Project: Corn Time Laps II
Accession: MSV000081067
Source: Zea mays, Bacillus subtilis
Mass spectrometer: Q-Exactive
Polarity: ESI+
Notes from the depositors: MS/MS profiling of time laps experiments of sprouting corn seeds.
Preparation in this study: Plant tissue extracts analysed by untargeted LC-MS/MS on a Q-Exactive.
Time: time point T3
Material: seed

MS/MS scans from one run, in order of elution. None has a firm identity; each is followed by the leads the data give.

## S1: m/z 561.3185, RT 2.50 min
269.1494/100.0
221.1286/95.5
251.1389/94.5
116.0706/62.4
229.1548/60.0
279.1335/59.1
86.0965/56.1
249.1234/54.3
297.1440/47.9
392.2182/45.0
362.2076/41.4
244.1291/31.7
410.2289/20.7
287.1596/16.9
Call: Fragments with one fitting formula: 116.0706 C5H10NO2+, 86.0965 C5H12N+.

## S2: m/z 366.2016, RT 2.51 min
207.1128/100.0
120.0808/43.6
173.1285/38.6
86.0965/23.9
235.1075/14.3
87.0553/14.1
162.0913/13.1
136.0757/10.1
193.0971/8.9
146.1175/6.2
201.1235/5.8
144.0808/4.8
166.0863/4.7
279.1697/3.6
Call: Ion C18H28N3O5+, likely [M+H]+ of C18H27N3O5; structure open. Likely class: Polypeptides. This scan alone may not settle the call.
Candidates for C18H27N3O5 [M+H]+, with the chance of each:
18% Ser-Phe-Leu, CC(C)CC(NC(=O)C(Cc1ccccc1)NC(=O)C(N)CO)C(=O)O
12% Ser-Phe-Ile, CCC(C)C(NC(=O)C(Cc1ccccc1)NC(=O)C(N)CO)C(=O)O
70% not listed

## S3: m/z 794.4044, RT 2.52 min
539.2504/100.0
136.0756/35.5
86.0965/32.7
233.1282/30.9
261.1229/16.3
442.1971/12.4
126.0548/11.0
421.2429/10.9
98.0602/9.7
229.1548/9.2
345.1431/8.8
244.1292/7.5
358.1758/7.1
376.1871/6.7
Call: Ion C40H56N7O10+, likely [M+H]+ of C40H55N7O10; structure open. This scan alone may not settle the call.

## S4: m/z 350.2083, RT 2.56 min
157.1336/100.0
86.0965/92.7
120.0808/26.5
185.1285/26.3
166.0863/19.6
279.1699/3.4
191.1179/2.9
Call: [M+H]+ of C18H27N3O4; probably Ile-Ala-Phe, CCC(C)C(N)C(=O)NC(C)C(=O)NC(Cc1ccccc1)C(=O)O or a near isomer. Likely class: Polypeptides.
Candidates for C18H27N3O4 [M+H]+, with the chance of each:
72% Ile-Ala-Phe, CCC(C)C(N)C(=O)NC(C)C(=O)NC(Cc1ccccc1)C(=O)O
6% Leu-Ala-Phe, CC(C)CC(N)C(=O)NC(C)C(=O)NC(Cc1ccccc1)C(=O)O
22% not listed

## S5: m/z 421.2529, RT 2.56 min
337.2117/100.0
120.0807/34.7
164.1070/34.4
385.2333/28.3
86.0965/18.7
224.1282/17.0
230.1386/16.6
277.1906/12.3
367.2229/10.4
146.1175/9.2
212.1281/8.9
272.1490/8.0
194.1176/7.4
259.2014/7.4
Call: Neutral losses: 2 H2O to 385.2333, 3 H2O to 367.2229. Best ion formula, uncertain: C19H37N2O8+.
Candidates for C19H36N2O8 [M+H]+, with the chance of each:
15% COC(=O)C(CC(C)C)NC(=O)C(CC(C)C)NCC(=O)C(O)C(O)C(O)CO (in silico)
85% not listed

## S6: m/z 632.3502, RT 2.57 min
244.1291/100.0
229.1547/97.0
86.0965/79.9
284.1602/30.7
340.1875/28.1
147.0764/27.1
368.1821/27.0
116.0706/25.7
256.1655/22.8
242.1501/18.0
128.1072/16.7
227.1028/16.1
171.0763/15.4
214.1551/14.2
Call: Ion C28H50N5O11+, likely [M+H]+ of C28H49N5O11; structure open. This scan alone may not settle the call.

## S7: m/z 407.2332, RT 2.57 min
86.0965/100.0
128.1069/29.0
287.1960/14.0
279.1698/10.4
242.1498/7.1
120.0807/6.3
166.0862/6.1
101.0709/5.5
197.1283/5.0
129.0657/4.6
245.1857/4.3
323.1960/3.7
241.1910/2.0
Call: Fragments with one fitting formula: 120.0807 C8H10N+, 101.0709 C4H9N2O+, 86.0965 C5H12N+.

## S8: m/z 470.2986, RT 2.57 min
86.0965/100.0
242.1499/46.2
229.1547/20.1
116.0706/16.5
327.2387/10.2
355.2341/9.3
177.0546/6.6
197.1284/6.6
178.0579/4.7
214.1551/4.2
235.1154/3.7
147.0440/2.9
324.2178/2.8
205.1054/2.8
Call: Ion C22H40N5O6+, likely [M+H]+ of C22H39N5O6; structure open.

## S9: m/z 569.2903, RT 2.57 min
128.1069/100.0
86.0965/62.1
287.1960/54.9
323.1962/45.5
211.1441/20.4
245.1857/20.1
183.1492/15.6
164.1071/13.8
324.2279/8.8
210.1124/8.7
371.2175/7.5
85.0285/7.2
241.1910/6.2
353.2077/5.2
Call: Neutral losses: C12H20O10 to 245.1857. Fragments with one fitting formula: 86.0965 C5H12N+, 85.0285 C4H5O2+.

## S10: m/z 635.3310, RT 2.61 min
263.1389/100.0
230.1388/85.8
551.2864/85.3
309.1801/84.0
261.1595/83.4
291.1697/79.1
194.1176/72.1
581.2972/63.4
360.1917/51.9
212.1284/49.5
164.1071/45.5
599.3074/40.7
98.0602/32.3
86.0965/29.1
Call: Fragments with one fitting formula: 164.1071 C10H14NO+, 98.0602 C5H8NO+, 86.0965 C5H12N+.

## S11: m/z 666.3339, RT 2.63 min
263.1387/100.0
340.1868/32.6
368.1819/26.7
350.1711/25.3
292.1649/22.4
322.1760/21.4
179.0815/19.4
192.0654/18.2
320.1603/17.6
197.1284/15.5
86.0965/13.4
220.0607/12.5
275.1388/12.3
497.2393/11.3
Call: Best ion formula, uncertain: C31H48N5O11+. This scan alone may not settle the call.

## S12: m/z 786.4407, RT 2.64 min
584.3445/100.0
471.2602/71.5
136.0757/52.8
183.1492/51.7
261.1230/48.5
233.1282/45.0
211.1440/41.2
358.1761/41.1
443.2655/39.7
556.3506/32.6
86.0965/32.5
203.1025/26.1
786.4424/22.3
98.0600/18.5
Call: Best ion formula, uncertain: C39H60N7O10+.

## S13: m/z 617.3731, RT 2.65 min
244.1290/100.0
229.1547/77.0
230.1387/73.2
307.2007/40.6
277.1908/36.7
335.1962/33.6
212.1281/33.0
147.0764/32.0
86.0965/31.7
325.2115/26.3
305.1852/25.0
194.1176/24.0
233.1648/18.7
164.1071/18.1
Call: Fragments with one fitting formula: 147.0764 C5H11N2O3+, 86.0965 C5H12N+.

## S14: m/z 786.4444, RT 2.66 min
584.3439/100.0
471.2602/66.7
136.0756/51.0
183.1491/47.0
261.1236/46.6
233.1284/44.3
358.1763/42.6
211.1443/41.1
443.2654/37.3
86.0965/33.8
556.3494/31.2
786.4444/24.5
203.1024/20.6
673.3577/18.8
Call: Best ion formula, uncertain: C39H60N7O10+.

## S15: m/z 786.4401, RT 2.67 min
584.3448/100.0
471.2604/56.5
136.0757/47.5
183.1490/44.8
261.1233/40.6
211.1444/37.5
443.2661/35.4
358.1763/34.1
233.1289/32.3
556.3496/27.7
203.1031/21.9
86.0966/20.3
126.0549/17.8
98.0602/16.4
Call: Best ion formula, uncertain: C39H60N7O10+.
